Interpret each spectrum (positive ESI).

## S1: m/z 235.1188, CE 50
84.0807 100 C5H10N+ (C6H5N3O2 lost)
85.0840 94
110.0713 9 C5H8N3+ histidine immonium
130.1056 4
235.1184 5 precursor
Result: [M+H]+ of C11H14N4O2, probably Cyclo(his-pro), O=C1C(Cc2cnc[nH]2)N=C(O)C2CCCN12. Class: Carboxylic acids and derivatives. This scan alone may not settle the call. Estimated probability 0.82. The spectrum may be mixed. Eluted at 14.8 min.
Ranked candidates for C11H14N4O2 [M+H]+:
  Cyclo(his-pro), O=C1C(Cc2cnc[nH]2)N=C(O)C2CCCN12, p=0.82
  not listed, p=0.18

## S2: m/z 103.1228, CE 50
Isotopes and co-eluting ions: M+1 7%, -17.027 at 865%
40.9423 6
44.0287 5
44.0312 6
69.0697 7
77.0389 11
86.0964 100 C5H12N+ (NH3 lost)
Result: Likely formula C5H14N2 ([M+H]+, ion C5H15N2+). Class: Organonitrogen compounds. This scan alone may not settle the call. Estimated probability 0.85. Eluted at 14.7 min.
Ranked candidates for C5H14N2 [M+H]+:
  Cadaverine, NCCCCCN, p=0.33
  Dimethylaminopropylamine, CN(C)CCCN, p=0.07
  N-Isopropylethylenediamine, CC(C)NCCN, p=0.06
  not listed, p=0.54

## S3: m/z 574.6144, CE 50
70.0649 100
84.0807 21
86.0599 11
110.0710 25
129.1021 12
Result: By mass alone: 129.1021 C6H13N2O+, 110.0710 C5H8N3+, 86.0599 C4H8NO+, 84.0807 C5H10N+, 70.0649 C4H8N+. Commonly read as 110.0710 (histidine immonium), 84.0807 (lysine or pipecolate immonium), 70.0649 (proline immonium), though other structures fit. No formula scored well. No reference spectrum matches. The spectrum may be mixed. Eluted at 14.8 min.

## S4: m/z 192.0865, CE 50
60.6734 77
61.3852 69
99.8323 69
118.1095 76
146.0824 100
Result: Ion formula C7H14NO5+; adduct and structure open. This scan alone may not settle the call. Much of the strong signal is not assigned to this ion. Eluted at 14.7 min.

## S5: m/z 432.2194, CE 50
70.0649 100 C4H8N+
115.0860 28 C5H11N2O+
116.9623 15
211.1204 31 C11H17NO3+•
303.1760 20
432.2178 29 precursor
Result: Tentative composition C16H30N7O7+. This ion alone may not settle the call. Estimated probability 0.89. Eluted at 14.7 min.

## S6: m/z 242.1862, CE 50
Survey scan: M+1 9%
69.0696 7 C5H9+ (C7H15N3O2 lost)
84.0805 46 C5H10N+ (C7H14N2O2 lost)
85.0397 9 C3H5N2O+ (C9H19NO lost)
86.0965 25 C5H12N+ (C7H12N2O2 lost)
107.9520 6
112.0757 13 C6H10NO+ (C6H14N2O lost)
113.1074 14 C6H13N2+ (C6H11NO2 lost)
141.1028 24 C7H13N2O+ (C5H11NO lost)
196.0604 100
197.1646 13 C11H21N2O+ (CH3NO lost)
225.1598 47 C12H21N2O2+ (NH3 lost)
Result: Likely formula C12H23N3O2 ([M+H]+, ion C12H24N3O2+). Estimated probability 0.71. Eluted at 14.8 min.
Ranked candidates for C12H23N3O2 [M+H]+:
  3-(4-aminobutyl)-6-(2-methylpropyl)piperazine-2,5-dione, CC(C)CC1NC(=O)C(CCCCN)NC1=O, p=0.34
  3-(4-aminobutyl)-6-[(2S)-butan-2-yl]piperazine-2,5-dione, CCC(C)C1NC(=O)C(CCCCN)NC1=O (in silico), p=0.12
  not listed, p=0.54

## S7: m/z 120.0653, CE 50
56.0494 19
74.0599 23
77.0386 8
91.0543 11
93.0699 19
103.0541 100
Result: Ion formula C4H10NO3+; adduct and structure open. The spectrum may be mixed. Eluted at 14.7 min.

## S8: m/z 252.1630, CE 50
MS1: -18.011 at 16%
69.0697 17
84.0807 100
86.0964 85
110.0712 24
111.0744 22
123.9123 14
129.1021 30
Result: By mass alone: 86.0964 C5H12N+. Commonly read as 86.0964 (leucine or isoleucine immonium), though other structures fit. No formula scored well. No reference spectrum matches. Eluted at 14.8 min.

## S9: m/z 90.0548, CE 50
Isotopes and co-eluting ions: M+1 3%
44.0494 100 C2H6N+ (CH2O2 lost)
90.0548 5 precursor
Result: Tentatively Alanine, CC(N)C(=O)O (C3H7NO2, [M+H]+). Class: Carboxylic acids and derivatives. Estimated probability 0.51. Eluted at 14.8 min.
Ranked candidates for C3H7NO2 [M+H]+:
  Alanine, CC(N)C(=O)O, p=0.51
  Sarcosine, CNCC(=O)O, p=0.13
  not listed, p=0.36

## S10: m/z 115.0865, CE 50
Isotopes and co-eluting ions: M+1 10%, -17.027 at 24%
70.0651 100 C4H8N+ (CH3NO lost)
115.0864 6 precursor
Result: Ion formula C5H11N2O+; adduct and structure open. Class: Carboxylic acids and derivatives. This scan alone may not settle the call. Estimated probability 0.98. Eluted at 14.7 min.
Ranked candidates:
  Ornithine, NCCCC(N)C(=O)O as [M+H-H2O]+, p=0.30
  prolinamide, NC(=O)C1CCCN1 as [M+H]+, p=0.07
  3-aminopiperidin-2-one, NC1CCCNC1=O as [M+H]+, p=0.04
  not listed, p=0.59

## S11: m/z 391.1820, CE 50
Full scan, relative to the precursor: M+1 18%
70.0651 13 C4H8N+
84.0806 100 C5H10N+
84.9529 6
100.9529 6
129.1022 16 C6H13N2O+
181.9184 6
190.0807 6
Result: [M+H]+ of C15H26N4O8; a weak lead is Lys-Glu-Asp, NCCCCC(N)C(=O)NC(CCC(=O)O)C(=O)NC(CC(=O)O)C(=O)O or something close to it. Estimated probability 0.52. Eluted at 14.7 min.
Ranked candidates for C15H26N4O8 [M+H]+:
  Lys-Asp-Glu, NCCCCC(N)C(=O)NC(CC(=O)O)C(=O)NC(CCC(=O)O)C(=O)O, p=0.14
  Lys-Glu-Asp, NCCCCC(N)C(=O)NC(CCC(=O)O)C(=O)NC(CC(=O)O)C(=O)O, p=0.06
  not listed, p=0.80

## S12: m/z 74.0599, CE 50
43.1680 6
46.0650 9 C2H8N+ (CO lost)
56.0494 96 C3H6N+ (H2O lost)
57.0333 47 C3H5O+ (NH3 lost)
59.8457 5
68.0894 6
74.0600 100 precursor
Result: Likely formula C3H7NO ([M+H]+, ion C3H8NO+). Estimated probability 0.89. Eluted at 14.7 min.
Ranked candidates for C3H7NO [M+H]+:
  Aminoacetone, CC(=O)CN, p=0.39
  Propanamide, CCC(N)=O, p=0.09
  2-aminoprop-2-en-1-ol, C=C(N)CO, p=0.03
  not listed, p=0.49

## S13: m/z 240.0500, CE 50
70.0651 11
82.9705 8
108.0448 19 C6H6NO+ (C4H4O5 lost)
136.0395 22 C7H6NO2+ (C3H4O4 lost)
154.0501 65 C7H8NO3+ (C3H2O3 lost)
178.0498 11 C9H8NO3+ (CH2O3 lost)
182.0452 31 C8H8NO4+ (C2H2O2 lost)
196.0609 21 C9H10NO4+ (CO2 lost)
217.2445 8
240.0508 100 precursor
Result: Likely formula C10H9NO6 ([M+H]+, ion C10H10NO6+). Estimated probability 0.75. Eluted at 14.7 min.

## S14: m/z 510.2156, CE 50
58.0362 22
70.0651 100 C4H8N+
73.0579 20
86.0964 91 C5H12N+
149.0399 21
253.1656 55 C12H21N4O2+
288.2033 48 C12H26N5O3+
510.2176 24 precursor
Result: Likely formula C18H35N7O6S2 ([M+H]+, ion C18H36N7O6S2+). Estimated probability 0.89. Eluted at 14.7 min.
Ranked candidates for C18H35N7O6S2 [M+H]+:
  CC(C)CC(N)C(=O)NC(CCCNC(=N)N)C(=O)NC(CSSCC(N)C(=O)O)C(=O)O (in silico), p=0.14
  CCC(C)C(N)C(=O)NC(CCCNC(=N)N)C(=O)NC(CSSCC(N)C(=O)O)C(=O)O (in silico), p=0.07
  not listed, p=0.79

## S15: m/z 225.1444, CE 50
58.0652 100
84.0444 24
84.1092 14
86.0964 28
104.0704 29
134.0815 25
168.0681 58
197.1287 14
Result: By mass alone: 104.0704 C4H10NO2+, 86.0964 C5H12N+, 58.0652 C3H8N+. Commonly read as 86.0964 (leucine or isoleucine immonium), though other structures fit. No formula scored well. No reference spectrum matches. The spectrum may be mixed. Eluted at 14.7 min.

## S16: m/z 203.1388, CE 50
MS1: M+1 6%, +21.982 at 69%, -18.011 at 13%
48.6520 33
86.0965 100 C5H12N+ (C4H7NO3 lost)
90.9401 34
Result: Likely formula C9H18N2O3 ([M+H]+, ion C9H19N2O3+). Class: Carboxylic acids and derivatives. This scan alone may not settle the call. Estimated probability 0.93. Eluted at 14.8 min.
Ranked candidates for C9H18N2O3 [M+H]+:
  Ala-Ile, CCC(C)C(NC(=O)C(C)N)C(=O)O, p=0.22
  Ala-Leu, CC(C)CC(NC(=O)C(C)N)C(=O)O, p=0.04
  not listed, p=0.74

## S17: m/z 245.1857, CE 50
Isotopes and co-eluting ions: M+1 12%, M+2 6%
69.0698 7 C5H9+ (C7H16N2O3 lost)
70.0649 36 C4H8N+ (C8H17NO3 lost)
71.0682 5
84.0806 48 C5H10N+ (C7H15NO3 lost)
86.0963 100 C5H12N+ (C7H13NO3 lost)
98.0598 4 C5H8NO+ (C7H17NO2 lost)
100.0756 6 C5H10NO+ (C7H15NO2 lost)
120.0809 6 C8H10N+ (C4H15NO3 lost)
154.0732 5
187.0120 4
Result: [M+H]+ of C12H24N2O3; a weak lead is H-Leu-Ile-OH, CCC(C)C(NC(=O)C(N)CC(C)C)C(=O)O or something close to it. Class: Carboxylic acids and derivatives. Estimated probability 0.54. Eluted at 14.8 min.

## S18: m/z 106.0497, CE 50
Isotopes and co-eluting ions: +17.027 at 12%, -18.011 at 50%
60.0443 100 C2H6NO+ (CH2O2 lost)
65.4045 11
82.6770 12
Result: Tentatively SERINE, NC(CO)C(=O)O (C3H7NO3, [M+H]+). Class: Carboxylic acids and derivatives. This scan alone may not settle the call. Estimated probability 0.70. Eluted at 14.8 min.
Ranked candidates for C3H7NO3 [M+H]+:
  SERINE, NC(CO)C(=O)O, p=0.70
  not listed, p=0.30

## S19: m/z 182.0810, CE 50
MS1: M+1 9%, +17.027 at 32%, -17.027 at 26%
57.8927 31
58.0824 29
70.0651 39 C4H8N+ (C5H4O3 lost)
82.0792 37
91.0542 90 C7H7+ benzyl/tropylium
119.0489 71 C8H7O+ (CH5NO2 lost)
123.0429 72
136.0756 100 C8H10NO+ tyrosine immonium
Result: [M+H]+ of C9H11NO3, probably Tyrosine, NC(Cc1ccc(O)cc1)C(=O)O. Class: Carboxylic acids and derivatives. Estimated probability 0.88. Eluted at 14.8 min.
Ranked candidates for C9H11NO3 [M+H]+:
  Tyrosine, NC(Cc1ccc(O)cc1)C(=O)O, p=0.88
  not listed, p=0.12

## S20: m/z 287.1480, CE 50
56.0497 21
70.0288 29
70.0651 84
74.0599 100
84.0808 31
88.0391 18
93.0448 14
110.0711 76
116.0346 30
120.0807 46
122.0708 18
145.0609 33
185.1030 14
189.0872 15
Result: By mass alone: 122.0708 C6H8N3+, 120.0807 C8H10N+, 110.0711 C5H8N3+, 93.0448 C5H5N2+, 88.0391 C3H6NO2+, 84.0808 C5H10N+, 74.0599 C3H8NO+, 70.0651 C4H8N+, 70.0288 C3H4NO+, 56.0497 C3H6N+. Commonly read as 120.0807 (phenylalanine immonium), 110.0711 (histidine immonium), 84.0808 (lysine or pipecolate immonium), though other structures fit. No formula scored well. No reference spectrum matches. Eluted at 14.8 min.

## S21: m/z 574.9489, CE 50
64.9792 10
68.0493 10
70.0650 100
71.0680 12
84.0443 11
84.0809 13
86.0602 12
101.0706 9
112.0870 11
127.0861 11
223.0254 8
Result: By mass alone: 127.0861 C6H11N2O+, 112.0870 C5H10N3+, 101.0706 C4H9N2O+, 86.0602 C4H8NO+, 84.0809 C5H10N+, 84.0443 C4H6NO+, 70.0650 C4H8N+, 68.0493 C4H6N+. Commonly read as 70.0650 (proline immonium), though other structures fit. No formula scored well. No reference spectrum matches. The spectrum may be mixed. Eluted at 14.8 min.

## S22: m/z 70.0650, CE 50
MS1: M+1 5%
41.0385 1 C3H5+ (CH3N lost)
43.0541 1 C3H7+ (HCN lost)
68.0493 1
70.0650 100 precursor
Result: Ion formula C4H8N+; adduct and structure open. May be an in-source fragment. Estimated probability 0.99. Eluted at 14.8 min.

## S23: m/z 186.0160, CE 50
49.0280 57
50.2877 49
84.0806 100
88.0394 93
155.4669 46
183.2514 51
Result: Likely formula C3H8NO6P ([M+H]+, ion C3H9NO6P+). Much of the strong signal is not assigned to this ion. Eluted at 14.7 min.

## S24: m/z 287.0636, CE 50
56.0494 21 C3H6N+
70.0289 23 C3H4NO+
70.0650 90 C4H8N+
74.0599 70 C3H8NO+
83.0605 15 C4H7N2+
84.0807 31 C5H10N+
86.0963 15 C5H12N+
110.0712 100
112.0874 15
116.0344 41 C4H6NO3+ (C3H10NO5P lost)
120.0808 51
122.0708 14
145.0606 22 C5H9N2O3+ (C2H7O5P lost)
185.1042 23
Result: Likely formula C7H15N2O8P ([M+H]+, ion C7H16N2O8P+). Class: Carboxylic acids and derivatives. This scan alone may not settle the call. Estimated probability 0.79. The spectrum may be mixed. Eluted at 14.8 min.
Ranked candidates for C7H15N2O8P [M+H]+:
  CC(O)C(N)C(=O)NC(COP(=O)(O)O)C(=O)O (in silico), p=0.12
  not listed, p=0.88

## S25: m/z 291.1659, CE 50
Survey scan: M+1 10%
55.0542 18 C4H7+
56.0494 17 C3H6N+
70.0651 24 C4H8N+
82.0650 67 C5H8N+
84.0808 62 C5H10N+
98.0963 72 C6H12N+ (C5H11N3O5 lost)
100.0757 57 C5H10NO+ (C6H13N3O4 lost)
101.0708 58 C4H9N2O+ (C7H14N2O4 lost)
128.0707 100 C6H10NO2+ (C5H13N3O3 lost)
129.0658 17 C5H9N2O2+ (C6H14N2O3 lost)
129.1028 14 C6H13N2O+ (C5H10N2O4 lost)
130.0862 23 C6H12NO2+ (C5H11N3O3 lost)
145.0971 59 C6H13N2O2+ (C5H10N2O3 lost)
163.1081 23 C6H15N2O3+ (C5H8N2O2 lost)
Result: Likely formula C11H22N4O5 ([M+H]+, ion C11H23N4O5+). Estimated probability 0.80. Eluted at 14.7 min.

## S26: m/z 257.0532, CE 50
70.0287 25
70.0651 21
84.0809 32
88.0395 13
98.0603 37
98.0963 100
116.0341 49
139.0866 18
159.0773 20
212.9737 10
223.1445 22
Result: Mass differences fit C2H8NO4P to 116.0341. By mass alone: 116.0341 C4H6NO3+, 98.0603 C5H8NO+, 88.0395 C3H6NO2+, 70.0651 C4H8N+, 70.0287 C3H4NO+. Commonly read as 70.0651 (proline immonium), though other structures fit. Candidate ion formulas, none certain: C6H14N2O7P+ (score 0.12, explains 72%). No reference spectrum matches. The spectrum may be mixed. Eluted at 14.7 min.

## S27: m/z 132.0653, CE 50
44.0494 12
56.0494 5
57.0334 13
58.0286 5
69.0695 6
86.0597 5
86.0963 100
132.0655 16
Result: Ion formula C5H10NO3+; adduct and structure open. Much of the strong signal is not assigned to this ion. The spectrum may be mixed. Eluted at 14.8 min.

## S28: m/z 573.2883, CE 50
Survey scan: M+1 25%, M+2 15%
70.0649 64 C4H8N+
110.0708 100 C5H8N3+
112.0878 15
117.0198 12
122.0710 63 C6H8N3+
167.0932 28 C7H11N4O+
178.0617 33 C8H8N3O2+
195.0882 41 C8H11N4O2+
311.3029 13
323.3793 15
573.2944 33 precursor
Result: Likely formula C25H36N10O6 ([M+H]+, ion C25H37N10O6+). Class: Polypeptides. Estimated probability 0.88. Eluted at 14.8 min.
Ranked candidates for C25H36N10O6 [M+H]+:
  NCC(=O)NC(Cc1cnc[nH]1)C(=O)NC(CCCN=C(N)N)C(=O)NCC(=O)NC(Cc1ccccc1)C(=O)O, p=0.15
  N=C(N)NCCCC(NC(=O)CNC(=O)C(Cc1cnc[nH]1)NC(=O)CN)C(=O)NC(Cc1ccccc1)C(=O)O (in silico), p=0.04
  not listed, p=0.81

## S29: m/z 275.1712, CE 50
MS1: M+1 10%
84.0448 5 C4H6NO+ (C7H17N3O3 lost)
84.0807 100 C5H10N+ (C6H13N3O4 lost)
129.1021 10 C6H13N2O+ (C5H10N2O3 lost)
130.0499 6 C5H8NO3+ (C6H15N3O lost)
Result: [M+H]+ of C11H22N4O4; a weak lead is Lys-Gln, NCCCCC(N)C(=O)NC(CCC(N)=O)C(=O)O or something close to it. Class: Carboxylic acids and derivatives. Estimated probability 0.61. Eluted at 14.8 min.
Ranked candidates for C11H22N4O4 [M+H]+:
  Lys-Gln, NCCCCC(N)C(=O)NC(CCC(N)=O)C(=O)O, p=0.61
  not listed, p=0.39

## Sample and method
Instrument: Thermo Orbitrap Exploris 240
Run type: pooled QC
Sample: material: Bacterial cells
Dataset: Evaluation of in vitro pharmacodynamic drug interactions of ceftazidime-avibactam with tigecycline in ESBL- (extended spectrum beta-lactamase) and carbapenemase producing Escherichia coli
